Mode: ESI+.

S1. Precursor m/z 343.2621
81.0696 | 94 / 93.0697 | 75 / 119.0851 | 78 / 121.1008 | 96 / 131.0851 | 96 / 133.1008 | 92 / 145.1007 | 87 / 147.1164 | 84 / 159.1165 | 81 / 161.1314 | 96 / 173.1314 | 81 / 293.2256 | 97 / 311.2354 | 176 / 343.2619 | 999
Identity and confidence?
Ion formula C23H35O2+; adduct and structure open.
Annotated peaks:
81.0696 C6H9+
93.0697 C7H9+
119.0851 C9H11+
121.1008 C9H13+
131.0851 C10H11+
133.1008 C10H13+
145.1007 C11H13+ (C12H22O2 lost)
147.1164 C11H15+ (C12H20O2 lost)
159.1165 C12H15+ (C11H20O2 lost)
293.2256 C22H29+ (CH6O2 lost)
343.2619 C23H35O2+ precursor

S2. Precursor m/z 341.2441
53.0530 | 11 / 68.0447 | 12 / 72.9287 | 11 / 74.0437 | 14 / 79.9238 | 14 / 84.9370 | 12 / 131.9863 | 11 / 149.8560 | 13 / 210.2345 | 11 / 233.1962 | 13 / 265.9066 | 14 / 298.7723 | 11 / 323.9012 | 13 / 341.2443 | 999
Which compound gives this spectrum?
Ion formula C21H34NaO2+; adduct and structure open. This ion alone may not settle the call.

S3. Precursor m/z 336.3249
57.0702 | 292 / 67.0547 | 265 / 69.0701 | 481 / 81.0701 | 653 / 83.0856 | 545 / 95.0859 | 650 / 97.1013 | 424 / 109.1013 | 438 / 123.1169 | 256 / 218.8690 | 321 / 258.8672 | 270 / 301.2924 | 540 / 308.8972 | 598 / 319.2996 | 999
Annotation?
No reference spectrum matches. Candidate ion formulas, none certain: C22H42NO+ 0.89. The first would be C22H41NO as [M+H]+. Assuming C22H42NO+: fragments: 319.2996 C22H39O+, 123.1169 C9H15+, 109.1013 C8H13+, 97.1013 C7H13+, 95.0859 C7H11+, 83.0856 C6H11+, 81.0701 C6H9+, 69.0701 C5H9+, 67.0547 C5H7+, 57.0702 C4H9+. Mass differences fit NH3 to 319.2996.

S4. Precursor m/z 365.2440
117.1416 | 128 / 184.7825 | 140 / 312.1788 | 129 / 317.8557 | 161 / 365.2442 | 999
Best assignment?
Ion formula C23H34NaO2+; adduct and structure open. This ion alone may not settle the call.

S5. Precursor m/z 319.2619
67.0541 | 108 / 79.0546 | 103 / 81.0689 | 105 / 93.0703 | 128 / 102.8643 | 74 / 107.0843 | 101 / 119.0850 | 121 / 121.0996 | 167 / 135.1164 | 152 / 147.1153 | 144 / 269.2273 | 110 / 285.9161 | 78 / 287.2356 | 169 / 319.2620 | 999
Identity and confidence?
Ion formula C21H35O2+; adduct and structure open.
Annotated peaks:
67.0541 C5H7+
79.0546 C6H7+
81.0689 C6H9+
93.0703 C7H9+
119.0850 C9H11+
135.1164 C10H15+ (C11H20O2 lost)
269.2273 C20H29+ (CH6O2 lost)
319.2620 C21H35O2+ precursor

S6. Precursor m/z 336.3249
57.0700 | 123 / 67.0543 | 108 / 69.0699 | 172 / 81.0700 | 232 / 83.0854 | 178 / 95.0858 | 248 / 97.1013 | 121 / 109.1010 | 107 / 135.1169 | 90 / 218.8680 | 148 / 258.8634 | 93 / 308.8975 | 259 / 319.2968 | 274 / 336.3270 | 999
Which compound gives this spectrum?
Ion formula C22H42NO+; adduct and structure open.
Annotated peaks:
57.0700 C4H9+
67.0543 C5H7+
69.0699 C5H9+
81.0700 C6H9+
83.0854 C6H11+
95.0858 C7H11+
97.1013 C7H13+
109.1010 C8H13+
135.1169 C10H15+
336.3270 C22H42NO+ precursor

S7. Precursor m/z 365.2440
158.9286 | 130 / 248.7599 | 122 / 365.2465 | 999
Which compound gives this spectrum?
Ion formula C23H34NaO2+; adduct and structure open. This ion alone may not settle the call.

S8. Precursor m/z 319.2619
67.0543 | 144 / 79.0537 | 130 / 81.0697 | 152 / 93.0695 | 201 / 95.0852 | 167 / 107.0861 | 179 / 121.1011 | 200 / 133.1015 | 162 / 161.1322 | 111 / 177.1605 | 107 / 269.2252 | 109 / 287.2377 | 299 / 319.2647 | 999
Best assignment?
A weak lead: FA 20:4 methyl ester, C21H34O2, [M+H]+.
Annotated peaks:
67.0543 C5H7+
79.0537 C6H7+
81.0697 C6H9+
93.0695 C7H9+
95.0852 C7H11+
107.0861 C8H11+
121.1011 C9H13+ (C12H22O2 lost)
133.1015 C10H13+ (C11H22O2 lost)
161.1322 C12H17+ (C9H18O2 lost)
269.2252 C20H29+ (CH6O2 lost)
287.2377 C20H31O+ (CH4O lost)
319.2647 C21H35O2+ precursor

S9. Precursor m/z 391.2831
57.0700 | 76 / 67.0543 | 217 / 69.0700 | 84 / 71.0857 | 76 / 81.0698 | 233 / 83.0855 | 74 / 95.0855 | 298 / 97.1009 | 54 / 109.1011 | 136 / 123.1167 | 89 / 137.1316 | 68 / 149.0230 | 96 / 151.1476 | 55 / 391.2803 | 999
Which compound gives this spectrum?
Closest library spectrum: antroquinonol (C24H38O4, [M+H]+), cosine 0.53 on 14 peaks; too weak to name it. Candidate ion formulas, none certain: C24H39O4+ 0.80. Assuming C24H39O4+: peaks explained: 151.1476 C11H19+, 149.0230 C8H5O3+, 137.1316 C10H17+, 123.1167 C9H15+, 109.1011 C8H13+, 97.1009 C7H13+, 95.0855 C7H11+, 83.0855 C6H11+, 81.0698 C6H9+, 71.0857 C5H11+, 69.0700 C5H9+, 67.0543 C5H7+, 57.0700 C4H9+.

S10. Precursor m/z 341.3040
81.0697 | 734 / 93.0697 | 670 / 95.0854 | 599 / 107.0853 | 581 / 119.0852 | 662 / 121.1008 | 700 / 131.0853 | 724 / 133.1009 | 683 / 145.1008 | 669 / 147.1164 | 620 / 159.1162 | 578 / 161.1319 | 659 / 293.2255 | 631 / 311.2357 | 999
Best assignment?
Ion formula C21H41O3+; adduct and structure open. Class: Glycerolipids. This scan alone may not settle the call.
Annotated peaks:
81.0697 C6H9+
93.0697 C7H9+
95.0854 C7H11+
107.0853 C8H11+
119.0852 C9H11+
121.1008 C9H13+
131.0853 C10H11+
133.1009 C10H13+
145.1008 C11H13+ (C10H28O3 lost)
147.1164 C11H15+ (C10H26O3 lost)
159.1162 C12H15+ (C9H26O3 lost)
161.1319 C12H17+ (C9H24O3 lost)

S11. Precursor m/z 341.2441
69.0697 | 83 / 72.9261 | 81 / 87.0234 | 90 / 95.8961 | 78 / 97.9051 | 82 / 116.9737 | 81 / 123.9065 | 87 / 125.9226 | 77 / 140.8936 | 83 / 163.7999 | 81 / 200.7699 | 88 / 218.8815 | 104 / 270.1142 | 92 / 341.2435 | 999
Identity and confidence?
Ion formula C21H34NaO2+; adduct and structure open. This ion alone may not settle the call.

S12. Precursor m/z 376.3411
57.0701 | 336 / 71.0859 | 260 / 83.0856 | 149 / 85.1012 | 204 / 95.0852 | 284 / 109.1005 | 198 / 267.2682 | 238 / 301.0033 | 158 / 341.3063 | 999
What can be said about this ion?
Likely the lipid MG 18:0 (C21H42O4, [M+NH4]+).
Annotated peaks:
57.0701 C4H9+
71.0859 C5H11+
83.0856 C6H11+
85.1012 C6H13+
95.0852 C7H11+
109.1005 C8H13+
267.2682 C18H35O+ (C3H11NO3 lost)
341.3063 C21H41O3+ (H2O + NH3 lost)

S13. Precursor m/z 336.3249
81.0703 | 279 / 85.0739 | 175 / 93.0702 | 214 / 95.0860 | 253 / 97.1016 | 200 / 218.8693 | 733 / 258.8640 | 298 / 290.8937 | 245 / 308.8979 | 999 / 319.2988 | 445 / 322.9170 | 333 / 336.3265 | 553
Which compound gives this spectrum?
Ion formula C22H42NO+; adduct and structure open. This scan alone may not settle the call.

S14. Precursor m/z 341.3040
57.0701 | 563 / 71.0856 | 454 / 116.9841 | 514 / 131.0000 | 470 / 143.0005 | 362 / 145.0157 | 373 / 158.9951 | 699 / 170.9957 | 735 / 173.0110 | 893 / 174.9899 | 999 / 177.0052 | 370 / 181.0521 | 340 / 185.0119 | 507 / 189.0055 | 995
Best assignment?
Ion formula probably C21H41O3+. Much of the strong signal is not assigned to this ion.

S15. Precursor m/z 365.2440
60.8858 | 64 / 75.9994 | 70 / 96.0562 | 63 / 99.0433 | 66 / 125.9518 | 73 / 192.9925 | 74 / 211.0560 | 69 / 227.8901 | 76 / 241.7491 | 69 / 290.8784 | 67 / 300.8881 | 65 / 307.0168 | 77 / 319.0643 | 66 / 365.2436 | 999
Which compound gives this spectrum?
Ion formula C23H34NaO2+; adduct and structure open. This ion alone may not settle the call.

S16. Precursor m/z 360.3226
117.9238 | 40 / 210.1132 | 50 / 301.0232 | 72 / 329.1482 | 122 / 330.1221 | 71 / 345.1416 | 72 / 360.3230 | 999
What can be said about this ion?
Ion formula probably C22H43NNaO+. This ion alone may not settle the call.

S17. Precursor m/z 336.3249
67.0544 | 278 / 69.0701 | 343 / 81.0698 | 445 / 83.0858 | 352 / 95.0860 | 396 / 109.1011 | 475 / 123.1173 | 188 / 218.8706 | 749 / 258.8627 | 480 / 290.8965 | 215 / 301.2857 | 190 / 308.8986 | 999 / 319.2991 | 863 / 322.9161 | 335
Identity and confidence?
Ion formula C22H42NO+; adduct and structure open. This scan alone may not settle the call.
Annotated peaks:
67.0544 C5H7+
69.0701 C5H9+
81.0698 C6H9+
83.0858 C6H11+
95.0860 C7H11+
109.1011 C8H13+
123.1173 C9H15+
319.2991 C22H39O+ (NH3 lost)

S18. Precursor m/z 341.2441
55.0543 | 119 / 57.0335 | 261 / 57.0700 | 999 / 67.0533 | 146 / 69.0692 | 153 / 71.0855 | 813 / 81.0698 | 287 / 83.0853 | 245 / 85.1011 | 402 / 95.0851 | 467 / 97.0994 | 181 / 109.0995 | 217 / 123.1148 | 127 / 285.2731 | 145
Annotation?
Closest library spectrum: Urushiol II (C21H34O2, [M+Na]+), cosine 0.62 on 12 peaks; too weak to name it. Candidate ion formulas, none certain: C18H33N2O4+ 0.15; C21H34NaO2+ 0.10. By mass alone: 95.0851 C7H11+, 85.1011 C6H13+, 83.0853 C6H11+, 81.0698 C6H9+, 71.0855 C5H11+, 69.0692 C5H9+, 57.0700 C4H9+, 57.0335 C3H5O+, 55.0543 C4H7+.

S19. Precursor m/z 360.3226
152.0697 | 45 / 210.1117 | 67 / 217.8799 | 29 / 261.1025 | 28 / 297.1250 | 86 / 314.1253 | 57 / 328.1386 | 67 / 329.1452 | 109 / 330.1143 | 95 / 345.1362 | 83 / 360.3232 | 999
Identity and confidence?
Ion formula probably C22H43NNaO+. This ion alone may not settle the call.

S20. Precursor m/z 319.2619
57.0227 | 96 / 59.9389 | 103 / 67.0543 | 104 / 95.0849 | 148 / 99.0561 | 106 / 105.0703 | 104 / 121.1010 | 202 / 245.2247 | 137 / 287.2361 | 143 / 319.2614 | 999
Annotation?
Ion formula probably C21H35O2+.
Annotated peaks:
67.0543 C5H7+
95.0849 C7H11+
105.0703 C8H9+
121.1010 C9H13+ (C12H22O2 lost)
287.2361 C20H31O+ (CH4O lost)
319.2614 C21H35O2+ precursor
Ranked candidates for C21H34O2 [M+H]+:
C=C(CCC=CC=CCC(C)C)CC(C)CC(C)=CC(=O)OC (0.13)
CC(C(=O)O)C1CCC2C1CCC1C2CCC2CCCCC21C (0.09)
not listed (0.78)

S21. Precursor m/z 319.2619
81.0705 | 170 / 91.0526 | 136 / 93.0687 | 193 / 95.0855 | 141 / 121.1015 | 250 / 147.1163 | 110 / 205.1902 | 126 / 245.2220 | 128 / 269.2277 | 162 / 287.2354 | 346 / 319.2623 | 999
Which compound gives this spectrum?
Ion formula C21H35O2+; adduct and structure open. This scan alone may not settle the call.

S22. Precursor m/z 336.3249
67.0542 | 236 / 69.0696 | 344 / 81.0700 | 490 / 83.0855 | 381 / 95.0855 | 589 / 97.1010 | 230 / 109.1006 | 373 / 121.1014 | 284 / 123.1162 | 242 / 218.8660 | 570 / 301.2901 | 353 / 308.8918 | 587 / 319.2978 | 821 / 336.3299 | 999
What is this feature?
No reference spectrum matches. No formula scored well. By mass alone: 123.1162 C9H15+, 121.1014 C9H13+, 109.1006 C8H13+, 97.1010 C7H13+, 95.0855 C7H11+, 83.0855 C6H11+, 81.0700 C6H9+, 69.0696 C5H9+, 67.0542 C5H7+.

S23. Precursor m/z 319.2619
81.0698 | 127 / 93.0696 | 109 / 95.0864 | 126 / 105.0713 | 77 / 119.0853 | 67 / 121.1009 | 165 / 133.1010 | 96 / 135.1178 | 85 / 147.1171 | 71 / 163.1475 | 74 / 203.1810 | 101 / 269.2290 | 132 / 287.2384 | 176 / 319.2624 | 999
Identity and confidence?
Ion formula C21H35O2+; adduct and structure open.
Annotated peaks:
81.0698 C6H9+
93.0696 C7H9+
95.0864 C7H11+
119.0853 C9H11+
121.1009 C9H13+ (C12H22O2 lost)
133.1010 C10H13+ (C11H22O2 lost)
135.1178 C10H15+ (C11H20O2 lost)
147.1171 C11H15+ (C10H20O2 lost)
163.1475 C12H19+ (C9H16O2 lost)
319.2624 C21H35O2+ precursor

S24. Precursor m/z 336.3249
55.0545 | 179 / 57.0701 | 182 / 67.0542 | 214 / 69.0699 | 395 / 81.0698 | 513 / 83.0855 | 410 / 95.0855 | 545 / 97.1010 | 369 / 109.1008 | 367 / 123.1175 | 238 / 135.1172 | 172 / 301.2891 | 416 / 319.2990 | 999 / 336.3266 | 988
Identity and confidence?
A weak lead: FA 22:2 amide, C22H41NO, [M+H]+.
Annotated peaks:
55.0545 C4H7+
57.0701 C4H9+
67.0542 C5H7+
69.0699 C5H9+
81.0698 C6H9+
83.0855 C6H11+
95.0855 C7H11+
97.1010 C7H13+
109.1008 C8H13+
123.1175 C9H15+
135.1172 C10H15+
301.2891 C22H37+ (H2O + NH3 lost)
319.2990 C22H39O+ (NH3 lost)
336.3266 C22H42NO+ precursor

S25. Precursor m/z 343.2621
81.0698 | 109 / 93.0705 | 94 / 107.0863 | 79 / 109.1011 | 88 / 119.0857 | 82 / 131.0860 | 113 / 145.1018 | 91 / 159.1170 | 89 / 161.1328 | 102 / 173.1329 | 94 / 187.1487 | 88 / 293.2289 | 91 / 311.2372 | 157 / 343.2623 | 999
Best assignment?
A weak lead: FA 22:6 methyl ester, C23H34O2, [M+H]+.
Annotated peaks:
81.0698 C6H9+
93.0705 C7H9+
107.0863 C8H11+
109.1011 C8H13+
119.0857 C9H11+
131.0860 C10H11+
145.1018 C11H13+ (C12H22O2 lost)
159.1170 C12H15+ (C11H20O2 lost)
161.1328 C12H17+ (C11H18O2 lost)
173.1329 C13H17+ (C10H18O2 lost)
187.1487 C14H19+ (C9H16O2 lost)
311.2372 C22H31O+ (CH4O lost)
343.2623 C23H35O2+ precursor

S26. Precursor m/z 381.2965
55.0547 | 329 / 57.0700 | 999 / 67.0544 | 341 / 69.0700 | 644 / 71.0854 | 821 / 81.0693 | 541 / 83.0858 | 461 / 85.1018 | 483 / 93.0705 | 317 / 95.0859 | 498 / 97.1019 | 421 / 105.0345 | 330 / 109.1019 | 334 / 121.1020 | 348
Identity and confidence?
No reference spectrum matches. No formula scored well. By mass alone: 109.1019 C8H13+, 97.1019 C7H13+, 95.0859 C7H11+, 93.0705 C7H9+, 85.1018 C6H13+, 83.0858 C6H11+, 81.0693 C6H9+, 71.0854 C5H11+, 69.0700 C5H9+, 67.0544 C5H7+, 57.0700 C4H9+, 55.0547 C4H7+.

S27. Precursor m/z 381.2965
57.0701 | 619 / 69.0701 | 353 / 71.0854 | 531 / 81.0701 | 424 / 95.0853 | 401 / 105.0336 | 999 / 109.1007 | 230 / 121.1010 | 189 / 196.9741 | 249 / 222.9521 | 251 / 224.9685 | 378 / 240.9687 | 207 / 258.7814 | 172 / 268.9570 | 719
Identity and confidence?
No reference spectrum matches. No formula scored well. By mass alone: 121.1010 C9H13+, 109.1007 C8H13+, 95.0853 C7H11+, 81.0701 C6H9+, 71.0854 C5H11+, 69.0701 C5H9+, 57.0701 C4H9+.

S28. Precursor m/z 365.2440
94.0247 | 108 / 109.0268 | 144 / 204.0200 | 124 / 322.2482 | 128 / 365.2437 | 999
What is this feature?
Ion formula C23H34NaO2+; adduct and structure open. This ion alone may not settle the call.

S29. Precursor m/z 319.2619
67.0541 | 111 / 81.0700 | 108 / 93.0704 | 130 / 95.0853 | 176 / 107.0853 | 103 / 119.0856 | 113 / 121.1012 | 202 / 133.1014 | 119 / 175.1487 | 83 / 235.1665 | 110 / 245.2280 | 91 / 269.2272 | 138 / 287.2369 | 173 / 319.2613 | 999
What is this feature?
A weak lead: FA 20:3;O methyl ester, C21H36O3, [M+H-H2O]+.
Annotated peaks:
67.0541 C5H7+
81.0700 C6H9+
93.0704 C7H9+
95.0853 C7H11+
107.0853 C8H11+
119.0856 C9H11+
121.1012 C9H13+ (C12H22O2 lost)
133.1014 C10H13+ (C11H22O2 lost)
175.1487 C13H19+ (C8H16O2 lost)
269.2272 C20H29+ (CH6O2 lost)
287.2369 C20H31O+ (CH4O lost)
319.2613 C21H35O2+ precursor
